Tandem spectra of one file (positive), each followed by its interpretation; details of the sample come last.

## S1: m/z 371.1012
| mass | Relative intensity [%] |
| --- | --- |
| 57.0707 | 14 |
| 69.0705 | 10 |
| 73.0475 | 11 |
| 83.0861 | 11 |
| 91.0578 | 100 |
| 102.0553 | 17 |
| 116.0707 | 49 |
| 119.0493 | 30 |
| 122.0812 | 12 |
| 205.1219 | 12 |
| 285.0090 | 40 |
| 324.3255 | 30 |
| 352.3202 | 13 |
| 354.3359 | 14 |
Small ions: 122.0812 C4H12NO3+, 116.0707 C5H10NO2+, 102.0553 C4H8NO2+, 83.0861 C6H11+, 69.0705 C5H9+. No confident formula. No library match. The spectrum may be mixed. Retention time: 582 s. Collision energy 30.

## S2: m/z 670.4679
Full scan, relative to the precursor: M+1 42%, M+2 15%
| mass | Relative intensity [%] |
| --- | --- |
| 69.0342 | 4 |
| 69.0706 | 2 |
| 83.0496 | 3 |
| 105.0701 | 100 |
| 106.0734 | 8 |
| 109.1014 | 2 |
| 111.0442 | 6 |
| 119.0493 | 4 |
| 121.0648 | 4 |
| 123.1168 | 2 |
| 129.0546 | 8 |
Formula candidates: C40H64NO7+ 0.86. Top candidate: [M+H]+ of C40H63NO7. If C40H64NO7+: main product ions: 129.0546 C6H9O3+, 119.0493 C8H7O+, 111.0442 C6H7O2+, 105.0701 C8H9+. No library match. Retention time: 936 s. Collision energy 30.

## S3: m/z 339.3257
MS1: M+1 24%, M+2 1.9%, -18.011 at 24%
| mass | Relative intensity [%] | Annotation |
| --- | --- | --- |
| 55.0551 | 22 | C4H7+ |
| 57.0707 | 100 | C4H9+ |
| 67.0550 | 15 | C5H7+ |
| 69.0706 | 76 | C5H9+ |
| 71.0862 | 83 | C5H11+ |
| 81.0704 | 35 | C6H9+ |
| 83.0860 | 94 | C6H11+ |
| 85.0653 | 99 | C5H9O+ |
| 85.1017 | 52 | C6H13+ |
| 95.0859 | 47 | C7H11+ |
| 97.1015 | 77 | C7H13+ |
| 109.1013 | 38 | C8H13+ |
| 111.1170 | 51 | C8H15+ |
| 123.1169 | 22 |  |
[M+H-H2O]+ of C22H44O3; a weak lead is 8-hydroxydocosanoic acid, CCCCCCCCCCCCCCC(O)CCCCCCC(=O)O or something close to it. Class: Fatty Acyls. Estimated probability 0.51. Retention time: 928 s. Collision energy 30.

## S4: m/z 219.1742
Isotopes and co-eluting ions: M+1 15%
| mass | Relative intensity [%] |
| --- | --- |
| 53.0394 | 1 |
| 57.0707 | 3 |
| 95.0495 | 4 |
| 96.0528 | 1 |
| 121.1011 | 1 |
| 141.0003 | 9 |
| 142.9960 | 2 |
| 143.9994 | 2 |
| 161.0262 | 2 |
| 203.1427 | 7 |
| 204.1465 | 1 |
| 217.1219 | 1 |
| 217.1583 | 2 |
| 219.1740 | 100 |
Best ion formula, uncertain: C15H23O+. Retention time: 834 s. Collision energy 30.

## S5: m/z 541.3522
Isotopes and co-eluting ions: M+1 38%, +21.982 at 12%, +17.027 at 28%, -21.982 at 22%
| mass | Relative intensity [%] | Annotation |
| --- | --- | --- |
| 57.0707 | 6 | C4H9+ |
| 71.0863 | 5 | C5H11+ |
| 81.0704 | 3 |  |
| 85.1017 | 4 | C6H13+ |
| 105.0702 | 100 | C8H9+ |
| 106.0735 | 9 |  |
| 109.1014 | 3 |  |
| 119.0856 | 11 | C9H11+ |
| 123.1168 | 8 |  |
| 133.1012 | 5 | C10H13+ |
| 311.2940 | 3 |  |
| 340.3207 | 3 |  |
| 368.3517 | 14 |  |
| 369.3548 | 5 |  |
Best ion formula, uncertain: C33H49O6+. Estimated probability 0.51. Retention time: 792 s. Collision energy 30.

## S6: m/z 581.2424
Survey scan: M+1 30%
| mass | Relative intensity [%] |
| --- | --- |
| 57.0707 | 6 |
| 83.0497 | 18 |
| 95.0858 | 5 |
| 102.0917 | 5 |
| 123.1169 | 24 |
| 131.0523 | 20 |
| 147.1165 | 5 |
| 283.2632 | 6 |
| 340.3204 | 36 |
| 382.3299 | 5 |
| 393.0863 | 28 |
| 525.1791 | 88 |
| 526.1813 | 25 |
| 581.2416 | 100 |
Small ions: 102.0917 C5H12NO+, 95.0858 C7H11+, 83.0497 C5H7O+. No confident formula. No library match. Retention time: 661 s. Collision energy 30.

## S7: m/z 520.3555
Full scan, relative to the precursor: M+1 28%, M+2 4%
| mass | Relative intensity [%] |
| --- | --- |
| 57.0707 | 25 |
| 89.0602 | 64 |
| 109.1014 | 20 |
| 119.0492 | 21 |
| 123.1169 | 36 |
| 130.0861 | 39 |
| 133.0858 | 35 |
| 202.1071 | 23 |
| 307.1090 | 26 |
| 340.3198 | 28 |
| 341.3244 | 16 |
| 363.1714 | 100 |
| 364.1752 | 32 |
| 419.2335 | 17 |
Small ions: 130.0861 C6H12NO2+, 109.1014 C8H13+, 89.0602 C4H9O2+. No confident formula. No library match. Retention time: 713 s. Collision energy 30.

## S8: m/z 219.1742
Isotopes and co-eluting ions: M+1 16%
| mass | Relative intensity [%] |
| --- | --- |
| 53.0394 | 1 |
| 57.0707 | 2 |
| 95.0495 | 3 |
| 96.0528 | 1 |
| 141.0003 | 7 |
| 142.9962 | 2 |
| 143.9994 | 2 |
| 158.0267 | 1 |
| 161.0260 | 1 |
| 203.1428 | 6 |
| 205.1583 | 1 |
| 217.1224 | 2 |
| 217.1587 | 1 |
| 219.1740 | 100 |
Best ion formula, uncertain: C15H23O+. Retention time: 705 s. Collision energy 30.

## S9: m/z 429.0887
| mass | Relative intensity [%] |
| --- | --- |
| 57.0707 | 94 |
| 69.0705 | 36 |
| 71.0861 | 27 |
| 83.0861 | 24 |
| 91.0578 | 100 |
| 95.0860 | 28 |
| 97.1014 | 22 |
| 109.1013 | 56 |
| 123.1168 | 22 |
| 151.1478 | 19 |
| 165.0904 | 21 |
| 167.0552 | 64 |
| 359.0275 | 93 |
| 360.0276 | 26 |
Reads as metal adduct ion. Estimated probability 0.97. The spectrum may be mixed. Retention time: 897 s. Collision energy 30.

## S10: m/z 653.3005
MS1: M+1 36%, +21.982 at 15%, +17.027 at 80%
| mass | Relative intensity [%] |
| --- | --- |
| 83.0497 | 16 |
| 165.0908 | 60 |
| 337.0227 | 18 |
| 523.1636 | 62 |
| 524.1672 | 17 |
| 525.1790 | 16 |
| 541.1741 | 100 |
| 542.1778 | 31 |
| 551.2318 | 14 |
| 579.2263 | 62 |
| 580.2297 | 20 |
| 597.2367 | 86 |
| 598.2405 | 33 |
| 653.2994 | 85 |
Small ions: 83.0497 C5H7O+. No confident formula. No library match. Retention time: 608 s. Collision energy 30.

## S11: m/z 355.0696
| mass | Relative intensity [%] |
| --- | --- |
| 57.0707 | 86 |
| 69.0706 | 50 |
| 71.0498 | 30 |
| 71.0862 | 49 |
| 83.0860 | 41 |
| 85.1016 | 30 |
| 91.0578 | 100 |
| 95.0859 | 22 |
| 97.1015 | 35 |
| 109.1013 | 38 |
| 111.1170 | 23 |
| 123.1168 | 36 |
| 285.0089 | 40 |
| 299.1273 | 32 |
Small ions: 111.1170 C8H15+, 109.1013 C8H13+, 97.1015 C7H13+, 95.0859 C7H11+, 85.1016 C6H13+, 83.0860 C6H11+, 71.0862 C5H11+, 71.0498 C4H7O+, 69.0706 C5H9+. No confident formula. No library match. The spectrum may be mixed. Retention time: 896 s. Collision energy 30.

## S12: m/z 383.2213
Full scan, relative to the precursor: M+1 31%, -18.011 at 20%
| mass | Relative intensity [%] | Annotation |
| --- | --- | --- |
| 57.0707 | 98 | C4H9+ |
| 69.0705 | 31 | C5H9+ |
| 81.0703 | 20 | C6H9+ |
| 83.0860 | 25 | C6H11+ |
| 95.0859 | 35 | C7H11+ |
| 98.0967 | 19 |  |
| 109.1014 | 33 | C8H13+ |
| 123.1168 | 37 |  |
| 233.1531 | 32 | C15H21O2+ |
| 322.3096 | 85 |  |
| 327.1583 | 100 |  |
| 328.1615 | 22 |  |
| 381.2966 | 72 |  |
| 383.2210 | 87 | C24H31O4+ (precursor) |
Best ion formula, uncertain: C24H31O4+. Estimated probability 0.83. Retention time: 747 s. Collision energy 30.

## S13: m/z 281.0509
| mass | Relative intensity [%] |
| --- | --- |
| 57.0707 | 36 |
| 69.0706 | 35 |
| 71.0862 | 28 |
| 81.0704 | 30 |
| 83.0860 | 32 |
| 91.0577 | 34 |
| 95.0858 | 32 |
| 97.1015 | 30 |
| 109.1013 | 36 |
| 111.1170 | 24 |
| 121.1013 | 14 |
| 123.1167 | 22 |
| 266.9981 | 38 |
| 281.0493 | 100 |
Small ions: 71.0862 C5H11+, 69.0706 C5H9+. No confident formula. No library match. Retention time: 715 s. Collision energy 30.

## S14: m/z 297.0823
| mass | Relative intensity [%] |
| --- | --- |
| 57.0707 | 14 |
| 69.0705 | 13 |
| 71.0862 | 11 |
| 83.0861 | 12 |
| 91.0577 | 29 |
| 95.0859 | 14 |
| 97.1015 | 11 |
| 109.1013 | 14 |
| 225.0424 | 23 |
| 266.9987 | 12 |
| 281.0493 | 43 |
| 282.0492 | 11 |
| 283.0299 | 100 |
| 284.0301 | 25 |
Small ions: 95.0859 C7H11+, 83.0861 C6H11+, 71.0862 C5H11+, 69.0705 C5H9+. No confident formula. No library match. Retention time: 715 s. Collision energy 30.

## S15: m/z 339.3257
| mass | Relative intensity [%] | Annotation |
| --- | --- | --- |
| 57.0707 | 59 | C4H9+ |
| 69.0706 | 100 | C5H9+ |
| 71.0862 | 37 | C5H11+ |
| 81.0704 | 51 | C6H9+ |
| 83.0860 | 85 | C6H11+ |
| 95.0859 | 83 | C7H11+ |
| 97.1015 | 69 | C7H13+ |
| 109.1014 | 82 | C8H13+ |
| 111.1170 | 44 | C8H15+ |
| 121.1012 | 33 | C9H13+ |
| 123.1169 | 49 |  |
| 135.1167 | 30 | C10H15+ |
| 137.1323 | 27 | C10H17+ |
| 285.1843 | 27 |  |
[M+H-H2O]+ of C22H44O3; a weak lead is 8-hydroxydocosanoic acid, CCCCCCCCCCCCCCC(O)CCCCCCC(=O)O or something close to it. Class: Fatty Acyls. Estimated probability 0.51. The spectrum may be mixed. Retention time: 710 s. Collision energy 30.

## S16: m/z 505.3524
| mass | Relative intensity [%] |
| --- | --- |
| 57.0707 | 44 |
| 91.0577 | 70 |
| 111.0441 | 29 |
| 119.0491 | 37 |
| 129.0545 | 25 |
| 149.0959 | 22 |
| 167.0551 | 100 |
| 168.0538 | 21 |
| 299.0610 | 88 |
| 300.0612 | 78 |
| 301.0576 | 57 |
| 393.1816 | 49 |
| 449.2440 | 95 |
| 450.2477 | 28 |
Small ions: 129.0545 C6H9O3+, 111.0441 C6H7O2+. No confident formula. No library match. The spectrum may be mixed. Retention time: 937 s. Collision energy 30.

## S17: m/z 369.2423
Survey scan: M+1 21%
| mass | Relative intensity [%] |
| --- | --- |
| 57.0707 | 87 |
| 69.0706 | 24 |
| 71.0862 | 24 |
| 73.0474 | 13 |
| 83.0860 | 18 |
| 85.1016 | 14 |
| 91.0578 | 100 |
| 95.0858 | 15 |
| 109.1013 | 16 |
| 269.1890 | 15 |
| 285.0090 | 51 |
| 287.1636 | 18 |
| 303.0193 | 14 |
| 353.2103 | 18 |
Small ions: 109.1013 C8H13+, 95.0858 C7H11+, 85.1016 C6H13+, 83.0860 C6H11+, 71.0862 C5H11+, 69.0706 C5H9+. No confident formula. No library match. Retention time: 896 s. Collision energy 30.

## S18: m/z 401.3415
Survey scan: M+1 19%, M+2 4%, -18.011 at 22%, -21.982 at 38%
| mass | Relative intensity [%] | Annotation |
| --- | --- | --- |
| 57.0707 | 53 | C4H9+ |
| 69.0706 | 15 | C5H9+ |
| 71.0862 | 17 | C5H11+ |
| 81.0704 | 17 | C6H9+ |
| 83.0861 | 17 | C6H11+ |
| 95.0859 | 22 | C7H11+ |
| 97.1015 | 12 | C7H13+ |
| 109.1014 | 100 | C8H13+ |
| 119.0493 | 21 | C8H7O+ |
| 120.0574 | 13 | C8H8O+• |
| 123.1169 | 25 |  |
| 231.0777 | 15 |  |
| 359.1271 | 20 |  |
| 383.3302 | 17 | C27H43O+ (loss of H2O) |
Ion C27H45O2+, likely [M+H]+ of C27H44O2; structure open. Estimated probability 0.83. Retention time: 803 s. Collision energy 30.
Chance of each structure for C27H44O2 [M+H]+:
  CC(C)CCCC(C)C1CCC2C3CCC45OC4C(=O)CCC5(C)C3CCC12C 0.07
  Gefarnate, CC(C)=CCCC(C)=CCCC(C)=CCCC(=O)OCC=C(C)CCC=C(C)C 0.06
  CC(C)CCCC(C)C1CCC2C3CC45COC(=O)C4CCC5(C)C3CCC12C 0.04
  CC(C)CCCC(C)C1CCC2(C)C3CC=C4OC(=O)CCC4(C)C3CCC12C 0.03
  something else 0.80

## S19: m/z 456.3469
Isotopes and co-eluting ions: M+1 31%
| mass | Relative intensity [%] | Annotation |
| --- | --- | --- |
| 57.0707 | 76 | C4H9+ |
| 69.0706 | 18 | C5H9+ |
| 97.1015 | 13 | C7H13+ |
| 109.1013 | 15 | C8H13+ |
| 111.1169 | 12 | C8H15+ |
| 187.0750 | 100 | C12H11O2+ |
| 188.0782 | 13 |  |
| 215.0698 | 80 | C13H11O3+ |
| 243.1376 | 14 | C16H19O2+ |
| 271.1323 | 97 |  |
| 272.1354 | 18 |  |
| 383.2199 | 17 |  |
| 398.2441 | 30 |  |
| 399.2507 | 24 |  |
Best ion formula, uncertain: C29H46NO3+. Estimated probability 0.79. Retention time: 933 s. Collision energy 30.

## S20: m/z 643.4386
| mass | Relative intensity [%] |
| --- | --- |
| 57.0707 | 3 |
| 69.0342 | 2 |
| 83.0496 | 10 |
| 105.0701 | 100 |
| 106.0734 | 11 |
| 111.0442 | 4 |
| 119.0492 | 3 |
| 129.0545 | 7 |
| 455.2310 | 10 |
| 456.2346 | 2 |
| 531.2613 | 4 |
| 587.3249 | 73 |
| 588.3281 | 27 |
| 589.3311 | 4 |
Small ions: 129.0545 C6H9O3+, 105.0701 C8H9+, 83.0496 C5H7O+. No confident formula. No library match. The spectrum may be mixed. Retention time: 934 s. Collision energy 30.

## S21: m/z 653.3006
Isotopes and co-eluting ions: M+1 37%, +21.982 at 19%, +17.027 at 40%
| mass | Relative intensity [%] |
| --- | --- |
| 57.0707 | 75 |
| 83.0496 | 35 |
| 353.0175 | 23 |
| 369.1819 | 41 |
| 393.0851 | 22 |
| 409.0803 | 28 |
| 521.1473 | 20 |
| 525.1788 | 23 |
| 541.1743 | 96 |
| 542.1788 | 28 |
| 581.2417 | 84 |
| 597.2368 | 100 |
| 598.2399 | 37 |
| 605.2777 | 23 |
Small ions: 83.0496 C5H7O+. No confident formula. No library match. Retention time: 665 s. Collision energy 30.

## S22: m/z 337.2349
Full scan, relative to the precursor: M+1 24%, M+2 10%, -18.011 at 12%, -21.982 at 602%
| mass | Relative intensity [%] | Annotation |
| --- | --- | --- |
| 57.0707 | 36 | C4H9+ |
| 69.0706 | 38 | C5H9+ |
| 71.0862 | 22 | C5H11+ |
| 81.0704 | 24 | C6H9+ |
| 83.0861 | 39 | C6H11+ |
| 85.1016 | 71 | C6H13+ |
| 95.0859 | 40 | C7H11+ |
| 97.1015 | 29 | C7H13+ |
| 109.1014 | 55 | C8H13+ |
| 111.1169 | 24 | C8H15+ |
| 123.1169 | 37 |  |
| 149.0232 | 100 |  |
| 150.0266 | 20 |  |
| 337.2346 | 45 | C18H34NaO4+ (precursor) |
Composition C18H34NaO4+; not identified further. This ion alone may not settle the call. Estimated probability 0.98. Retention time: 663 s. Collision energy 30.

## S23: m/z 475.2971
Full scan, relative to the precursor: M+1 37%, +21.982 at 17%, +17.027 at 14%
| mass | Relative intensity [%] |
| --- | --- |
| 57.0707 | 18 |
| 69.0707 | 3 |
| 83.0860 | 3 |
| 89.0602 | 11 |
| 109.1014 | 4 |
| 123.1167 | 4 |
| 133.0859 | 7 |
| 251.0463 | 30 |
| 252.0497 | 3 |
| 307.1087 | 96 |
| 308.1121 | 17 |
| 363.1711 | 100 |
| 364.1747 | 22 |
Ion C28H44O4P+, likely [M+H]+ of C28H43O4P; structure open. Retention time: 673 s. Collision energy 30.

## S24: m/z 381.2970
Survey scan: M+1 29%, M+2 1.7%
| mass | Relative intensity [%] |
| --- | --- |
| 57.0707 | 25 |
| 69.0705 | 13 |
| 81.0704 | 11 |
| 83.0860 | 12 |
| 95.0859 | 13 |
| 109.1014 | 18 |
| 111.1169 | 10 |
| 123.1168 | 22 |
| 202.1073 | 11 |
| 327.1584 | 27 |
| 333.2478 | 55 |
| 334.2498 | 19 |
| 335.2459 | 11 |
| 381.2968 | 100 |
Small ions: 111.1169 C8H15+, 109.1014 C8H13+, 95.0859 C7H11+, 83.0860 C6H11+, 81.0704 C6H9+, 69.0705 C5H9+. No confident formula. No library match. Retention time: 752 s. Collision energy 30.

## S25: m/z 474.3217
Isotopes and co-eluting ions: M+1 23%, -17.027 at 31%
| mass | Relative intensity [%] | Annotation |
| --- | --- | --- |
| 57.0707 | 11 | C4H9+ |
| 71.0862 | 2 |  |
| 89.0602 | 3 |  |
| 95.0858 | 3 |  |
| 109.1012 | 3 |  |
| 123.1169 | 3 |  |
| 133.0857 | 2 |  |
| 245.1532 | 100 | C16H21O2+ |
| 246.1565 | 18 |  |
| 325.3092 | 3 |  |
| 355.2261 | 7 | C23H31O3+ |
Best ion formula, uncertain: C28H44NO5+. Estimated probability 0.51. Retention time: 807 s. Collision energy 30.

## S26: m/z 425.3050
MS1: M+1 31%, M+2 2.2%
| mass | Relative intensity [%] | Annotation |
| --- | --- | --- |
| 57.0707 | 100 | C4H9+ |
| 69.0706 | 9 | C5H9+ |
| 95.0859 | 10 | C7H11+ |
| 123.1168 | 11 |  |
| 149.0959 | 12 | C10H13O+ |
| 156.1017 | 13 |  |
| 219.1376 | 43 | C14H19O2+ |
| 233.1531 | 10 | C15H21O2+ |
| 257.1166 | 11 |  |
| 269.1893 | 10 |  |
| 287.1635 | 9 |  |
| 313.1791 | 30 |  |
| 369.2413 | 23 |  |
| 425.3041 | 13 | C28H41O3+ (precursor) |
Best ion formula, uncertain: C28H41O3+. Estimated probability 0.64. Retention time: 894 s. Collision energy 30.

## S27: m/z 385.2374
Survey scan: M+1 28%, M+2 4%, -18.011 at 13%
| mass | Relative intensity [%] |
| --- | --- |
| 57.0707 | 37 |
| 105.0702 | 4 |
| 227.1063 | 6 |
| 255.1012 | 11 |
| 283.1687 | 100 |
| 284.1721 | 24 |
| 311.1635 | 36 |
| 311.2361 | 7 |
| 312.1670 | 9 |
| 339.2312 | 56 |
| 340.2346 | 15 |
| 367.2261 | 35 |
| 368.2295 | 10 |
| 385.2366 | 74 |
Ion C24H33O4+, likely [M+H]+ of C24H32O4; structure open. Retention time: 851 s. Collision energy 30.

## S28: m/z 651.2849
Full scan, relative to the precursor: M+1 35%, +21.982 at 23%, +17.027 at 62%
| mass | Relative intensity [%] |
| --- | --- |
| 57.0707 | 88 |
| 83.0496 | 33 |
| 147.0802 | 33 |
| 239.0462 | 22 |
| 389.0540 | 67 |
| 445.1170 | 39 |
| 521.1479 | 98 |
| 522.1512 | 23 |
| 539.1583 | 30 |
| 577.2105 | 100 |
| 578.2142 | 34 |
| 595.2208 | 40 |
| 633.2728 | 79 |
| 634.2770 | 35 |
Small ions: 83.0496 C5H7O+. No confident formula. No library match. Retention time: 675 s. Collision energy 30.

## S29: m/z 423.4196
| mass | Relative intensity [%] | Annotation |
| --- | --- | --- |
| 57.0707 | 100 | C4H9+ |
| 69.0706 | 11 | C5H9+ |
| 71.0862 | 6 | C5H11+ |
| 83.0861 | 10 | C6H11+ |
| 85.1017 | 5 | C6H13+ |
| 95.0859 | 7 | C7H11+ |
| 97.1016 | 7 | C7H13+ |
| 109.1014 | 8 | C8H13+ |
| 111.1170 | 7 | C8H15+ |
| 123.1168 | 9 |  |
| 149.0959 | 9 |  |
| 257.1168 | 13 |  |
| 313.1792 | 29 |  |
| 369.2416 | 25 |  |
Best ion formula, uncertain: C28H55O2+. Estimated probability 0.63. The spectrum may be mixed. Retention time: 927 s. Collision energy 30.

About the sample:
Organism: Cricetulus griseus
MS platform: Thermo Q Exactive Orbitrap
Study design: Lipidomics of Golgi membrane from Chinese hamster ovary cells to detect short acyl chain phosphatidylcholines. The finding suggests how short phosphatidic acid and diacylglycerol could be generated for COPI vesicle fission. Only one run is present, so there is no comparison.
Material: Golgi membrane from CHO cells
Extract: acidified chloroform/methanol (1:2)
Sample metadata: Golgi membrane sample; chromatography: Reversed phase; ACQUITY BEH C8 column (2.1 × 100 mm, 1.7 µm)
Dataset: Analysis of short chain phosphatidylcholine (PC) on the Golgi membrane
